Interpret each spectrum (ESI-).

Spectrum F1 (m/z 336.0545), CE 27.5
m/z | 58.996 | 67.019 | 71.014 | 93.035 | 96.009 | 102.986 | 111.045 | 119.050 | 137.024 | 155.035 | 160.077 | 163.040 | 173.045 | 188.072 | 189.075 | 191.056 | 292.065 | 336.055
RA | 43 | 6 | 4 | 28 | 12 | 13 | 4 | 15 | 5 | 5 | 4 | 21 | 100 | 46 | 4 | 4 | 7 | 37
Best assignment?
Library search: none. Candidate ion formulas, none certain: C15H14NO6S- 0.88. Top candidate: [M-H]- of C15H15NO6S. If C15H14NO6S-: fragments: 292.065 C14H14NO4S-, 188.072 C11H10NO2-, 173.045 C7H9O5-, 163.040 C9H7O3-, 160.077 C10H10NO-, 155.035 C7H7O4-, 137.024 C7H5O3-, 119.050 C8H7O-, 111.045 C6H7O2-, 102.986 C3H3O2S-, 96.009 C4H2NO2-, 93.035 C6H5O-, 67.019 C4H3O-, 58.996 C2H3S-.

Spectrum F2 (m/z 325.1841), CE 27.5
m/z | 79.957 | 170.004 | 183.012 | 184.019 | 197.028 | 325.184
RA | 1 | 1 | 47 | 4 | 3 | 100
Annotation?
[M-H]- of C18H30O3S; a weak lead is 4-dodecan-6-ylbenzenesulfonic acid, CCCCCCC(CCCCC)c1ccc(S(=O)(=O)O)cc1 or something close to it.
Possible structures for C18H30O3S [M-H]- (probability): 4-dodecan-3-ylbenzenesulfonic acid, CCCCCCCCCC(CC)c1ccc(S(=O)(=O)O)cc1 (0.30); 4-dodecan-2-ylbenzenesulfonic acid, CCCCCCCCCCC(C)c1ccc(S(=O)(=O)O)cc1 (0.09); 4-dodecan-6-ylbenzenesulfonic acid, CCCCCCC(CCCCC)c1ccc(S(=O)(=O)O)cc1 (0.03); 4-(4,6,8-trimethylnonan-3-yl)benzenesulfonic acid, CCC(c1ccc(S(=O)(=O)O)cc1)C(C)CC(C)CC(C)C (0.03); other (0.55)
Peak formulas, by exact mass: 325.184 precursor; 197.028 C9H9O3S-; 183.012 C8H7O3S-

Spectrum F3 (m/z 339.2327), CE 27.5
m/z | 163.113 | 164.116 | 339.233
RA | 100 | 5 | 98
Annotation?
[M-H]- of C23H32O2; a weak lead is 2,2`-Methylenebis(6-tert-butyl-p-cresol), Cc1cc(Cc2cc(C)cc(C(C)(C)C)c2O)c(O)c(C(C)(C)C)c1 or something close to it.
Possible structures for C23H32O2 [M-H]- (probability): 2,2`-Methylenebis(6-tert-butyl-p-cresol), Cc1cc(Cc2cc(C)cc(C(C)(C)C)c2O)c(O)c(C(C)(C)C)c1 (0.48); CCCCc1ccc(C)c(Cc2c(C)ccc(CCCC)c2O)c1O (0.03); 2-[(2-hydroxy-5-pentylphenyl)methyl]-4-pentylphenol, CCCCCc1ccc(O)c(Cc2cc(CCCCC)ccc2O)c1 (0.03); other (0.46)
Peak formulas, by exact mass: 339.233 precursor; 163.113 C11H15O-

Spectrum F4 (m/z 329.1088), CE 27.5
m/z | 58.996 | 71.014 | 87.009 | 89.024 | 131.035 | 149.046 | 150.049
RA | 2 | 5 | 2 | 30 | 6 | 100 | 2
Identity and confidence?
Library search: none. No formula scored well. Precursor loses C6H12O6 to 149.046. Low-mass fragments fit 149.046 C5H9O5-, 131.035 C5H7O4-, 89.024 C3H5O3-. Commonly read as 89.024 (lactate), though other structures fit.

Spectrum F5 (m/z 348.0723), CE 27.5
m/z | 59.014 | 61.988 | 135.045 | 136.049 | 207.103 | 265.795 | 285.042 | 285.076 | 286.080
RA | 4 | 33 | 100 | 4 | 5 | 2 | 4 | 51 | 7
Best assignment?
Ion formula probably C16H14NO8-.
Peak formulas, by exact mass: 135.045 C8H7O2-

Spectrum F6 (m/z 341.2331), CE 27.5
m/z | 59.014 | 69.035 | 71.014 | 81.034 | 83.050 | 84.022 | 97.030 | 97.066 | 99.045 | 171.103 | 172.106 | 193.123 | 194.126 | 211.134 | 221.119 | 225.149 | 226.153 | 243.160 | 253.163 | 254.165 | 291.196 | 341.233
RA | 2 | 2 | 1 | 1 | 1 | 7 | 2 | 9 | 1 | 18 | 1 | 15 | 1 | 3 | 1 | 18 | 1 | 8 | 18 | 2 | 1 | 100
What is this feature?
Composition C19H33O5-; not identified further.
Peak formulas, by exact mass: 341.233 precursor; 291.196 C18H27O3- loss of CH6O2; 243.160 C13H23O4- loss of C6H10O; 225.149 C13H21O3-; 211.134 C12H19O3-; 193.123 C12H17O2-; 171.103 C9H15O3-; 99.045 C5H7O2-; 97.066 C6H9O-; 97.030 C5H5O2-; 83.050 C5H7O-; 81.034 C5H5O-; 71.014 C3H3O2-; 69.035 C4H5O-; 59.014 C2H3O2-

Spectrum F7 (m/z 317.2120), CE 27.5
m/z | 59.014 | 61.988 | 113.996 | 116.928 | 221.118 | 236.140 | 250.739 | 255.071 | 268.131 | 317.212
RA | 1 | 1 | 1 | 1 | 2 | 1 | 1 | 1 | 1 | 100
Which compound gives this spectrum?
Composition C20H29O3-; not identified further.

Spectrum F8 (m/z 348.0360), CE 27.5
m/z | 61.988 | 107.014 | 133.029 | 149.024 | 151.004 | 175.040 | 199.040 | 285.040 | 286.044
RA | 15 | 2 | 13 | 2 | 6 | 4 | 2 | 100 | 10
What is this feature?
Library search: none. Candidate ion formulas, none certain: C15H10NO9- 0.90.

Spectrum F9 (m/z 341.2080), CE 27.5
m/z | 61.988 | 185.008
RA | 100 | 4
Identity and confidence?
Ion formula probably C17H29N2O5-.

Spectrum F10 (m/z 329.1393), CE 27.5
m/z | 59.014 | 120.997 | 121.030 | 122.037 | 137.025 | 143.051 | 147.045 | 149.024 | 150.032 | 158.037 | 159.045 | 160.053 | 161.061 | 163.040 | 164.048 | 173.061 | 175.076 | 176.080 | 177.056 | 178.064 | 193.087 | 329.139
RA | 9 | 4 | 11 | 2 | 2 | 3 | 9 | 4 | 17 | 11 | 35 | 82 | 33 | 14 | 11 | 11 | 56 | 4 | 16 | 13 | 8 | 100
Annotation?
[M-H]- of C19H22O5; a weak lead is Imperanene, COc1cc(C=CC(CO)Cc2ccc(O)c(OC)c2)ccc1O or something close to it.
Possible structures for C19H22O5 [M-H]- (probability): Imperanene, COc1cc(C=CC(CO)Cc2ccc(O)c(OC)c2)ccc1O (0.35); other (0.65)
Peak formulas, by exact mass: 329.139 precursor; 193.087 C11H13O3-; 178.064 C10H10O3-•; 177.056 C10H9O3-; 175.076 C11H11O2-; 173.061 C11H9O2-; 164.048 C9H8O3-•; 163.040 C9H7O3-; 161.061 C10H9O2-; 160.053 C10H8O2-•; 159.045 C10H7O2-; 158.037 C10H6O2-•; 150.032 C8H6O3-•; 149.024 C8H5O3-; 147.045 C9H7O2-; 121.030 C7H5O2-; 59.014 C2H3O2-

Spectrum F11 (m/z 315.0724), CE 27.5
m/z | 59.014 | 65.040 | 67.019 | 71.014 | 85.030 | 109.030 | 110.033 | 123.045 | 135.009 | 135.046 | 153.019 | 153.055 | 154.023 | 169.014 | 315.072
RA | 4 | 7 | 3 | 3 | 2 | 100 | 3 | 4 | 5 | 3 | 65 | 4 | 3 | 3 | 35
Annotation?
[M-H]- of C13H16O9; a weak lead is 2,3-dihydroxybenzoic acid 3-O-glucoside, O=C(O)c1cccc(OC2OC(CO)C(O)C(O)C2O)c1O or something close to it.
Possible structures for C13H16O9 [M-H]- (probability): 2,3-dihydroxybenzoic acid 3-O-glucoside, O=C(O)c1cccc(OC2OC(CO)C(O)C(O)C2O)c1O (0.18); Protocatechuic acid 3-glucoside, O=C(O)c1ccc(O)c(OC2OC(CO)C(O)C(O)C2O)c1 (0.09); Protocatechuic acid 4-O-beta-glucoside, O=C(O)c1ccc(OC2OC(CO)C(O)C(O)C2O)c(O)c1 (0.06); other (0.67)
Peak formulas, by exact mass: 315.072 precursor; 153.019 C7H5O4-; 109.030 C6H5O2-; 65.040 C5H5-

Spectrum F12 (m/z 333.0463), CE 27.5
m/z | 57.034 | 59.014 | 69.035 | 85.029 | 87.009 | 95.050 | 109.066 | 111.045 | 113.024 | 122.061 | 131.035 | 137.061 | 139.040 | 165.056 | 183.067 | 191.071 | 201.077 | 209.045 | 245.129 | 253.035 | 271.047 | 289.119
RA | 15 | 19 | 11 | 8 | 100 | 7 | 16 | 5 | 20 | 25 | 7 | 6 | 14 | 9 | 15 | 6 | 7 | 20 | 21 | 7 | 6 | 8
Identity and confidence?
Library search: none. Candidate ion formulas, none certain: C12H13O11- 0.83. Top candidate: [M-H]- of C12H14O11. If C12H13O11-: assigned ions: 271.047 C11H11O8-, 253.035 C11H9O7-, 209.045 C10H9O5-, 201.077 C9H13O5-, 183.067 C9H11O4-, 165.056 C9H9O3-, 139.040 C7H7O3-, 137.061 C8H9O2-, 131.035 C5H7O4-, 113.024 C5H5O3-, 111.045 C6H7O2-, 109.066 C7H9O-, 95.050 C6H7O-, 87.009 C3H3O3-, 85.029 C4H5O2-, 69.035 C4H5O-, 59.014 C2H3O2-, 57.034 C3H5O-.

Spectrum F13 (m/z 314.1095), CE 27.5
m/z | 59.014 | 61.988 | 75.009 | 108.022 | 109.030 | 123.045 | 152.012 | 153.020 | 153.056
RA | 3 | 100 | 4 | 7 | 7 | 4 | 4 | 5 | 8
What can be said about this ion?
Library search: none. Candidate ion formulas, none certain: C10H20NO10- 0.89. If C10H20NO10-: peaks explained: 153.056 C8H9O3-, 153.020 C7H5O4-, 123.045 C7H7O2-, 109.030 C6H5O2-, 75.009 C2H3O3-.

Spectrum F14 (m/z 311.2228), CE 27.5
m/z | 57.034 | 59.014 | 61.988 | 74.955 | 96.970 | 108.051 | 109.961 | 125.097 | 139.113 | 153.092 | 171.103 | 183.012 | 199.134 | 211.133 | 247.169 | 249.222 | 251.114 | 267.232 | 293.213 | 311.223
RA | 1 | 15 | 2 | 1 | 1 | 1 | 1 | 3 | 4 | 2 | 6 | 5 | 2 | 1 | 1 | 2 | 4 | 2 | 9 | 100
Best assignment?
Ion formula probably C18H31O4-. The call may need more than this one scan.
Peak formulas, by exact mass: 311.223 precursor; 293.213 C18H29O3- loss of H2O; 249.222 C17H29O- loss of CH2O3; 199.134 C11H19O3-; 171.103 C9H15O3-; 153.092 C9H13O2-; 139.113 C9H15O-; 125.097 C8H13O-; 59.014 C2H3O2-; 57.034 C3H5O-

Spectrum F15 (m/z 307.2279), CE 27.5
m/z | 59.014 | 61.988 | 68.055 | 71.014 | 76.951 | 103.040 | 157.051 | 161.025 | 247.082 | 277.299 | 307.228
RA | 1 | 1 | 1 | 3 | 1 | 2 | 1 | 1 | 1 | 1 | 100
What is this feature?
Ion formula probably C19H31O3-.
Peak formulas, by exact mass: 307.228 precursor; 103.040 C4H7O3-; 71.014 C3H3O2-; 59.014 C2H3O2-

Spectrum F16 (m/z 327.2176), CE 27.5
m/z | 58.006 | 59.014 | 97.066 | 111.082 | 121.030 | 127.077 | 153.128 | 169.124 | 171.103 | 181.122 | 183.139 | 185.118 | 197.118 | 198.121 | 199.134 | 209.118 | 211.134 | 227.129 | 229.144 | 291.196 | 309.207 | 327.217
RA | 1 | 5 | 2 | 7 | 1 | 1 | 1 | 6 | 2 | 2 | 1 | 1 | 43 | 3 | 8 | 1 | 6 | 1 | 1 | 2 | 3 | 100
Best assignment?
Ion C18H31O5-, likely [M-H]- of C18H32O5; structure open.
Peak formulas, by exact mass: 327.217 precursor; 291.196 C18H27O3- loss of 2 H2O; 211.134 C12H19O3-; 199.134 C11H19O3-; 197.118 C11H17O3-; 169.124 C10H17O2-; 111.082 C7H11O-; 59.014 C2H3O2-

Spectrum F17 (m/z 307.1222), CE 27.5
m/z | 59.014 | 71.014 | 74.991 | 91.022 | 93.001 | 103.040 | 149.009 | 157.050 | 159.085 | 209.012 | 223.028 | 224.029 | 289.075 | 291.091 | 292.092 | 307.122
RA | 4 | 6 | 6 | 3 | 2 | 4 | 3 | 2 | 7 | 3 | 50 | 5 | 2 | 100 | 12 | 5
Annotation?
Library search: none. Candidate ion formulas, none certain: C13H23O6S- 0.71; C16H20ClN2O2- 0.28. Top candidate: [M-H]- of C13H24O6S. If C13H23O6S-: assigned ions: 291.091 C12H19O6S-, 223.028 C7H11O6S-, 159.085 C8H15OS-, 103.040 C4H7O3-, 74.991 C2H3OS-, 71.014 C3H3O2-.

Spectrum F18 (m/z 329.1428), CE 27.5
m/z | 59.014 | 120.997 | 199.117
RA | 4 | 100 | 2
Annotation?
Ion formula probably C16H25O5S-.
Peak formulas, by exact mass: 120.997 C3H5O3S-

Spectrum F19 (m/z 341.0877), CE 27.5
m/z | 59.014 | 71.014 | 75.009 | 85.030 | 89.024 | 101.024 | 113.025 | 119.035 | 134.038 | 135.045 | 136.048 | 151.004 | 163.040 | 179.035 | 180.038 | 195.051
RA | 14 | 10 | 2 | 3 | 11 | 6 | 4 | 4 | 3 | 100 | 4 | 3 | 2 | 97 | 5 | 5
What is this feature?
[M-H]- of C15H18O9; probably Caffeic acid 3-glucoside, O=C(O)C=Cc1ccc(O)c(OC2OC(CO)C(O)C(O)C2O)c1 or a near isomer.
Possible structures for C15H18O9 [M-H]- (probability): Glucocaffeic acid, O=C(O)C=Cc1ccc(OC2OC(CO)C(O)C(O)C2O)c(O)c1 (0.10); Caffeic acid hexoside, O=C(C=Cc1ccc(O)c(O)c1)OC1OC(CO)C(O)C(O)C1O (0.10); Caffeic acid 3-glucoside, O=C(O)C=Cc1ccc(O)c(OC2OC(CO)C(O)C(O)C2O)c1 (0.06); other (0.74)
Peak formulas, by exact mass: 195.051 C6H11O7-; 179.035 C9H7O4-; 135.045 C8H7O2-; 119.035 C4H7O4-; 113.025 C5H5O3-; 101.024 C4H5O3-; 89.024 C3H5O3-; 71.014 C3H3O2-; 59.014 C2H3O2-

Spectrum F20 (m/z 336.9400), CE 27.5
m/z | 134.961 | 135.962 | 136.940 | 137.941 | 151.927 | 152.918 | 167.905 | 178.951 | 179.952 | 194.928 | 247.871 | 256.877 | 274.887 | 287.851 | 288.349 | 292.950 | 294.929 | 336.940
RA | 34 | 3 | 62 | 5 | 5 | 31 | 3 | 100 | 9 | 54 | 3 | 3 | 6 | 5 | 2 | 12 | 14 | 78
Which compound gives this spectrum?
Reads as inorganic or metal-containing ion.

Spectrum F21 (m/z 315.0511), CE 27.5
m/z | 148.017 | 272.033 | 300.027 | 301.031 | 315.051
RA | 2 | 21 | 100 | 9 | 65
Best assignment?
[M-H]- of C16H12O7; probably Isorhamnetin, COc1cc(-c2oc3cc(O)cc(O)c3c(=O)c2O)ccc1O or a near isomer.
Possible structures for C16H12O7 [M-H]- (probability): Isorhamnetin, COc1cc(-c2oc3cc(O)cc(O)c3c(=O)c2O)ccc1O (0.36); Tamarixetin, COc1ccc(-c2oc3cc(O)cc(O)c3c(=O)c2O)cc1O (0.14); 3-O-methylquercetin, COc1c(-c2ccc(O)c(O)c2)oc2cc(O)cc(O)c2c1=O (0.03); other (0.47)
Peak formulas, by exact mass: 315.051 precursor; 300.027 C15H8O7-•; 272.033 C14H8O6-•

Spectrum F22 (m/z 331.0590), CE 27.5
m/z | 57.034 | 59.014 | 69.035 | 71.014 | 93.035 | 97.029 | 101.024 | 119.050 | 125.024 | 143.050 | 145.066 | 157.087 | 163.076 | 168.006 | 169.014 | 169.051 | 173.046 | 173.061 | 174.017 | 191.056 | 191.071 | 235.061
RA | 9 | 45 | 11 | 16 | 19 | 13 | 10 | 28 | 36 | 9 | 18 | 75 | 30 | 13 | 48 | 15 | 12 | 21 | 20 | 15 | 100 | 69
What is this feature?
Ion formula probably C14H16ClO7-.
Possible structures for C14H16O7 [M+Cl]- (probability): O=C1CC(c2ccc(O)cc2)C(C2(O)OCC(O)C2O)O1 (0.19); O=C1CC(c2ccc(O)cc2)C2(OCC(O)C(O)C2O)O1 (0.05); other (0.76)
Peak formulas, by exact mass: 235.061 C12H11O5- loss of C2H5ClO2; 191.071 C11H11O3-; 191.056 C7H11O6-; 174.017 C6H6O6-•; 173.061 C11H9O2-; 173.046 C7H9O5-; 169.051 C8H9O4-; 169.014 C7H5O5-; 168.006 C7H4O5-•; 163.076 C10H11O2-; 157.087 C8H13O3-; 145.066 C10H9O-; 143.050 C10H7O-; 125.024 C6H5O3-; 119.050 C8H7O-; 101.024 C4H5O3-; 97.029 C5H5O2-; 93.035 C6H5O-; 71.014 C3H3O2-; 69.035 C4H5O-; 59.014 C2H3O2-; 57.034 C3H5O-

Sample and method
Study organism: Biancaea decapetala
MS platform: Q Exactive
Project: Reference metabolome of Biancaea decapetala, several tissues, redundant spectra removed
